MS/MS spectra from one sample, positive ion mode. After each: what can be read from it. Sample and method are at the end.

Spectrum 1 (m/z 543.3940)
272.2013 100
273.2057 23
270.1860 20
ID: Tentative composition C36H51N2O2+. Estimated probability 0.77. It comes off at 4.6 min.

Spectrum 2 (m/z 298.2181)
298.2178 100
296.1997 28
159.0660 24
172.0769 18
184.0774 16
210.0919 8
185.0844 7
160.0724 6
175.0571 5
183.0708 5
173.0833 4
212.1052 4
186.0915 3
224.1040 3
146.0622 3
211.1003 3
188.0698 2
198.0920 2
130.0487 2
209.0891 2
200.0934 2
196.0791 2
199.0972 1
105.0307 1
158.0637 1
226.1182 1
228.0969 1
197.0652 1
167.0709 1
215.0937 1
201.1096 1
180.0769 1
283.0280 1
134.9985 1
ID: Tentative composition C20H28NO+. This scan alone may not settle the call. Estimated probability 0.78. It comes off at 4.8 min.

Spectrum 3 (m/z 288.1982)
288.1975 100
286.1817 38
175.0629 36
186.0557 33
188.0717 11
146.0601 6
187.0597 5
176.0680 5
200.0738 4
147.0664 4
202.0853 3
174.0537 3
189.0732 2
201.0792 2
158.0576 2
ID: Likely calcium adduct ion: CaC17H30N+. Estimated probability 0.56. It comes off at 4.9 min.

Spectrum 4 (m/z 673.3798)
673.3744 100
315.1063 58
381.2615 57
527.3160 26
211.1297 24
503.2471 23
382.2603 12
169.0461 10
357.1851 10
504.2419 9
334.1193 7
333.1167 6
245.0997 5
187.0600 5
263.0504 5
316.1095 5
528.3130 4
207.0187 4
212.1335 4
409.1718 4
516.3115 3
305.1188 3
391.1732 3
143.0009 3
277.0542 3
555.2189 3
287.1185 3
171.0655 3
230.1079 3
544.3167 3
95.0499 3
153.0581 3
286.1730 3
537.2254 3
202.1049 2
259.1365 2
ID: Losses from the precursor: C6H10O4 to 527.3160. Tentatively Rha-Rha-C10-C10, CCCCCCCC(CC(=O)O)OC(=O)CC(CCCCCCC)OC1OC(C)C(O)C(O)C1OC1OC(C)C(O)C(O)C1O or a related isomer (C32H58O13, [M+Na]+). Class: Fatty Acyls. Estimated probability 0.63. It comes off at 5.0 min.
Chance of each structure for C32H58O13 [M+Na]+: Rha-Rha-C10-C10, CCCCCCCC(CC(=O)O)OC(=O)CC(CCCCCCC)OC1OC(C)C(O)C(O)C1OC1OC(C)C(O)C(O)C1O 63%; CCCCCCCC(CC(=O)O)OC(=O)CC(CCCCCCC)OC1OC(C)C(O)C(OC2OC(C)C(O)C(O)C2O)C1O 6%; CCCCCCCC(CC(=O)O)OC(=O)CC(CCCCCCC)OC1(OC2OC(C)C(O)C(O)C2O)COC(C)C(O)C1O 5%; CCCCCC(C)C(CC(=O)O)OC(=O)CC(OC1OC(C)C(O)C(O)C1OC1OC(C)C(O)C(O)C1O)C(C)CCCCC 4%; not listed 22%

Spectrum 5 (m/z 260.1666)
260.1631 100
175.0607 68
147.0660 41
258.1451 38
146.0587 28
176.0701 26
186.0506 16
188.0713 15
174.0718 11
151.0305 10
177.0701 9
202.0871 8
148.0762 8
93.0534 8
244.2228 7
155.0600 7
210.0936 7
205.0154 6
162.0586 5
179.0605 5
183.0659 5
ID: [M+H]+ of C16H21NO2; best candidate, uncertain: 2-heptyl-3-hydroxy-4(1H)-Quinolone, CCCCCCCc1nc2ccccc2c(O)c1O. Estimated probability 0.65. It comes off at 5.0 min.
Chance of each structure for C16H21NO2 [M+H]+: 2-heptyl-3-hydroxy-4(1H)-Quinolone, CCCCCCCc1nc2ccccc2c(O)c1O 65%; not listed 35%

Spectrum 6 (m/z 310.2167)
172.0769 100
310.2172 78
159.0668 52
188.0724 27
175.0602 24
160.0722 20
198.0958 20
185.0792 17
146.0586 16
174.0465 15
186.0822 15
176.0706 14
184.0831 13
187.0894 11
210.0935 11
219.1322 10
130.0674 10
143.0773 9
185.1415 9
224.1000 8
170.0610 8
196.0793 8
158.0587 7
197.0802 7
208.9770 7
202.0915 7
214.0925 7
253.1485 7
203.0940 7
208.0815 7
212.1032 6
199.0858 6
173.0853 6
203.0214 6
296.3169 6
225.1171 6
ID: Tentative composition C21H28NO+. It comes off at 5.1 min.

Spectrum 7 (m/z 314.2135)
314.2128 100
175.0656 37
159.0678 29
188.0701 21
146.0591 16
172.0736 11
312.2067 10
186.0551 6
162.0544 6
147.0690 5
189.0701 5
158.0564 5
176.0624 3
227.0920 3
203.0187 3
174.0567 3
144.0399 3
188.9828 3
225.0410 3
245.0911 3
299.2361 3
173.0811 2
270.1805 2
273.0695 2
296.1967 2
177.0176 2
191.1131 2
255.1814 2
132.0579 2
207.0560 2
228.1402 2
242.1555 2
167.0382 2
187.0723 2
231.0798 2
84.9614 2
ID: Ion C20H28NO2+, likely [M+H]+ of C20H27NO2; structure open. Class: Quinolines and derivatives. Estimated probability 0.90. It comes off at 5.1 min.
Chance of each structure for C20H27NO2 [M+H]+: 1-hydroxy-2-[(Z)-undec-4-enyl]quinolin-4-one, CCCCCCC=CCCCc1cc(=O)c2ccccc2n1O 21%; CCCCCCC=CCCCc1[nH]c2ccccc2c(=O)c1O (in silico) 3%; not listed 76%

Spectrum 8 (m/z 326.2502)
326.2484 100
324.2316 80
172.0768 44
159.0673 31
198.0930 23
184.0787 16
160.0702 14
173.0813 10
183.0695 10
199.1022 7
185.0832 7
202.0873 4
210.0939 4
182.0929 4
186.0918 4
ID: Ion C22H32NO+, likely [M+H]+ of C22H31NO; structure open. It comes off at 5.1 min.

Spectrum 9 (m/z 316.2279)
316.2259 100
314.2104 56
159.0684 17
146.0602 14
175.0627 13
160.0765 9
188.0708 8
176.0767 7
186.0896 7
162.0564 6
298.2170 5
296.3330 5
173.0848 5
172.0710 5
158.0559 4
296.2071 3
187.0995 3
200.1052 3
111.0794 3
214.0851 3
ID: Tentative composition C20H30NO2+. Class: Quinolines and derivatives. Estimated probability 0.67. It comes off at 5.2 min.
Chance of each structure for C20H29NO2 [M+H]+: 1-hydroxy-2-undecylquinolin-4-one, CCCCCCCCCCCc1cc(=O)c2ccccc2n1O 40%; CCCCCCCCCCCC1=Nc2ccccc2C(=O)C1O (in silico) 3%; not listed 57%

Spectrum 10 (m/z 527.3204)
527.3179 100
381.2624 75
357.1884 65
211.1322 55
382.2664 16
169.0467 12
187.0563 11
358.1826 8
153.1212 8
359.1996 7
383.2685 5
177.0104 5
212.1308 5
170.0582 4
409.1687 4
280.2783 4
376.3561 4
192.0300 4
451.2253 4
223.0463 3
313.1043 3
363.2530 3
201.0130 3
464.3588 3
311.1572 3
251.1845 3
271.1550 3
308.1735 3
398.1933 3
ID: Losses from the precursor: C6H10O4 to 381.2624. [M+Na]+ of C26H48O9; probably Rha-C10-C10, CCCCCCCC(CC(=O)O)OC(=O)CC(CCCCCCC)OC1OC(C)C(O)C(O)C1O or a near isomer. Class: Fatty Acyls. Estimated probability 0.78. It comes off at 5.2 min.
Chance of each structure for C26H48O9 [M+Na]+: Rha-C10-C10, CCCCCCCC(CC(=O)O)OC(=O)CC(CCCCCCC)OC1OC(C)C(O)C(O)C1O 78%; not listed 22%

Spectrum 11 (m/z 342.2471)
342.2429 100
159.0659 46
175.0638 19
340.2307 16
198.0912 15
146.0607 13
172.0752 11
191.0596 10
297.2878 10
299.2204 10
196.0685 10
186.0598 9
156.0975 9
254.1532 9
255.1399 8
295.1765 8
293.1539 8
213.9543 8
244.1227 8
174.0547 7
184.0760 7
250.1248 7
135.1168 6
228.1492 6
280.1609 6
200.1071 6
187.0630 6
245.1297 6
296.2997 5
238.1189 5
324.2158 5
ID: Tentative composition C22H32NO2+. This scan alone may not settle the call. It comes off at 5.2 min.

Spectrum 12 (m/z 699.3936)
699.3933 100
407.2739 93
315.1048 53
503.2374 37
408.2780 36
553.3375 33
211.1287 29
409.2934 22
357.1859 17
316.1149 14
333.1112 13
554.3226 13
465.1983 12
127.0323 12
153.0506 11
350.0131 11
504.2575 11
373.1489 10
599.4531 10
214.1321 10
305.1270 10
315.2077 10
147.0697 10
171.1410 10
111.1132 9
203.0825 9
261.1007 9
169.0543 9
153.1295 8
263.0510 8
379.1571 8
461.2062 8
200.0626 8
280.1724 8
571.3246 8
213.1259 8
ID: Losses from the precursor: C6H10O4 to 553.3375. Ion C34H60NaO13+, likely [M+Na]+ of C34H60O13; structure open. This scan alone may not settle the call. Estimated probability 0.84. It comes off at 5.2 min.
Chance of each structure for C34H60O13 [M+Na]+: CCCCCCCC=CC(CC(=O)O)OC(=O)CC(CCCCCCC)OC1OC(C)C(O)C(O)C1OC1OC(C)C(O)C(O)C1O (in silico) 10%; not listed 90%

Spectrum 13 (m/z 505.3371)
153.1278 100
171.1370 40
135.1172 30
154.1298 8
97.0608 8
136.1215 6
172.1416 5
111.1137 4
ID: [M+H]+ of C26H48O9; probably Rha-C10-C10, CCCCCCCC(CC(=O)O)OC(=O)CC(CCCCCCC)OC1OC(C)C(O)C(O)C1O or a near isomer. Class: Fatty Acyls. Estimated probability 0.78. It comes off at 5.3 min.
Chance of each structure for C26H48O9 [M+H]+: Rha-C10-C10, CCCCCCCC(CC(=O)O)OC(=O)CC(CCCCCCC)OC1OC(C)C(O)C(O)C1O 78%; not listed 22%

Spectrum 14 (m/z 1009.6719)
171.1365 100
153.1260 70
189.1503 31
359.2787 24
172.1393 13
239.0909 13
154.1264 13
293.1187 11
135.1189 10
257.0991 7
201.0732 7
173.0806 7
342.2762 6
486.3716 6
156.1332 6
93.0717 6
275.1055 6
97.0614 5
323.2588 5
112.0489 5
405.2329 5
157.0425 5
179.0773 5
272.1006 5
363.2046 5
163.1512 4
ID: [2M+H]+ of C26H48O9; probably Rha-C10-C10, CCCCCCCC(CC(=O)O)OC(=O)CC(CCCCCCC)OC1OC(C)C(O)C(O)C1O or a near isomer. Class: Fatty Acyls. Another ion of the same compound would help confirm this. Estimated probability 0.72. It comes off at 5.3 min.

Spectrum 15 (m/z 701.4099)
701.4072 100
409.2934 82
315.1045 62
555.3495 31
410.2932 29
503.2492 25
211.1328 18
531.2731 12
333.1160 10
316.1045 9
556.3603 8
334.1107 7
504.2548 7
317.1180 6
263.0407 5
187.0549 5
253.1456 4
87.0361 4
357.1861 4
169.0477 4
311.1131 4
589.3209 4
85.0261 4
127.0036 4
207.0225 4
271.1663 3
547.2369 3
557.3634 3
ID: Losses from the precursor: C6H10O4 to 555.3495. Tentatively CCCCCCCCCC(CC(=O)O)OC(=O)CC(CCCCCCC)OC1OC(C)C(O)C(O)C1OC1OC(C)C(O)C(O)C1O or a related isomer (C34H62O13, [M+Na]+). Class: Fatty Acyls. Estimated probability 0.52. It comes off at 5.4 min.
Chance of each structure for C34H62O13 [M+Na]+: CCCCCCCCCC(CC(=O)O)OC(=O)CC(CCCCCCC)OC1OC(C)C(O)C(O)C1OC1OC(C)C(O)C(O)C1O 38%; not listed 62%

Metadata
Organism: Pseudomonas aeruginosa
Acquired on: microTOF LC
Study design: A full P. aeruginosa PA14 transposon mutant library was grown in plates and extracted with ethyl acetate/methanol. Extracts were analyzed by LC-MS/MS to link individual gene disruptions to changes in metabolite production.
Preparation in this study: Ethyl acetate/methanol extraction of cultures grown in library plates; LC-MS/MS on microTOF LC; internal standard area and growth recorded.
Strain: PA14
Genotype: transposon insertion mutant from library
Extract: ethyl acetate/methanol
Data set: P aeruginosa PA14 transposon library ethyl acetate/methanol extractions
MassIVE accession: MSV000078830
